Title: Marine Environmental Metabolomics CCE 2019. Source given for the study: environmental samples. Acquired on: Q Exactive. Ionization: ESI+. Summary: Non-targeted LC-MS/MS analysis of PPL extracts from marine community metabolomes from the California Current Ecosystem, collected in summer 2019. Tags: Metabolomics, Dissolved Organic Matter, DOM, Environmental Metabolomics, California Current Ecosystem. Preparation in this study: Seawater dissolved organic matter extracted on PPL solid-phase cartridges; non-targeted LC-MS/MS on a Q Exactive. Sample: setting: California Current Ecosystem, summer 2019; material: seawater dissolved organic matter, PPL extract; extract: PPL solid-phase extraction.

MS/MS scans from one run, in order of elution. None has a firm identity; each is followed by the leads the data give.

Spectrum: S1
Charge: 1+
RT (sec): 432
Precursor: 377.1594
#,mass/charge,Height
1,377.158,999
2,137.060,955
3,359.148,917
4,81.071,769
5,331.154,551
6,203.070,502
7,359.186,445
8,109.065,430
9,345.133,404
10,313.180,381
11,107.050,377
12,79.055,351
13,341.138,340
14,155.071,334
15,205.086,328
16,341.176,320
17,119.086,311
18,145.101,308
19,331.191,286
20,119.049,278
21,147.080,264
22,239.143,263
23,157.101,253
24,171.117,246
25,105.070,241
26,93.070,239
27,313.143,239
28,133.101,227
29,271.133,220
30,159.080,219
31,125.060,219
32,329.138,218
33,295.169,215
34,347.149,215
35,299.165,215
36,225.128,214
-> Mass differences fit CH2O to 347.149, CH4O to 345.133, CH2O2 to 331.154, CH2O2 + H2O to 313.143. By mass alone: 155.071 C8H11O3+, 125.060 C7H9O2+, 119.086 C9H11+, 109.065 C7H9O+, 107.050 C7H7O+, 105.070 C8H9+, 93.070 C7H9+, 81.071 C6H9+, 79.055 C6H7+.

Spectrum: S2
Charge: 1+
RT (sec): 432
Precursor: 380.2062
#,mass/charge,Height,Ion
1,345.169,999,
2,363.181,917,C20H27O6+ (loss of NH3)
3,327.159,619,C20H23O4+ (loss of 2 H2O + NH3)
4,299.166,539,C19H23O3+ (loss of CH7NO3)
5,317.176,482,C19H25O4+ (loss of CH5NO2)
6,110.097,242,
7,281.155,221,C19H21O2+ (loss of CH9NO4)
8,271.171,220,C18H23O2+
9,285.150,198,C18H21O3+ (loss of C2H9NO3)
10,303.161,182,
11,363.143,174,
12,171.117,166,C13H15+
13,317.140,166,C18H21O5+ (loss of C2H9NO)
14,213.127,164,C15H17O+
15,345.133,164,
16,95.086,160,C7H11+
17,257.154,157,C17H21O2+
18,229.122,152,C15H17O2+
19,185.132,141,C14H17+
20,119.086,129,C9H11+
21,243.138,127,C16H19O2+
22,253.159,126,C18H21O+
23,259.133,125,C16H19O3+
24,197.132,124,C15H17+
25,239.143,122,C17H19O+
26,141.091,121,C8H13O2+
27,145.101,117,
28,105.070,115,C8H9+
29,309.148,115,
30,215.107,115,C14H15O2+
31,123.081,114,C8H11O+
32,231.139,114,C15H19O2+
33,345.206,112,
34,271.135,111,
35,109.102,108,C8H13+
36,107.086,108,C8H11+
-> Composition C20H30NO6+; not identified further.

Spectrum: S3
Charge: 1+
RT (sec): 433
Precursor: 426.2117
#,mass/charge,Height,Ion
1,391.174,999,
2,408.311,736,
3,345.169,600,
4,359.148,600,
5,363.180,555,C20H27O6+ (loss of CH5NO2)
6,373.164,551,
7,331.154,520,
8,95.086,488,C7H11+
9,409.186,486,C21H29O8+ (loss of NH3)
10,377.160,476,C20H25O7+ (loss of CH7NO)
11,107.086,441,C8H11+
12,178.159,418,C12H20N+
13,373.202,409,
14,327.159,400,C20H23O4+ (loss of CH9NO4)
15,109.102,394,C8H13+
16,81.071,360,C6H9+
17,119.086,355,C9H11+
18,313.143,346,C19H21O4+
19,391.214,331,
20,127.112,327,C8H15O+
21,285.149,322,C18H21O3+
22,355.191,299,
23,93.070,296,C7H9+
24,137.096,290,C9H13O+
25,349.164,283,
26,391.135,282,
27,109.065,274,C7H9O+
28,145.101,268,
29,303.159,264,C18H23O4+
30,159.117,259,
31,157.101,249,
32,133.102,244,
33,271.133,244,
34,317.175,239,C19H25O4+
35,345.206,238,
36,121.101,236,
-> Composition C21H32NO8+; not identified further.
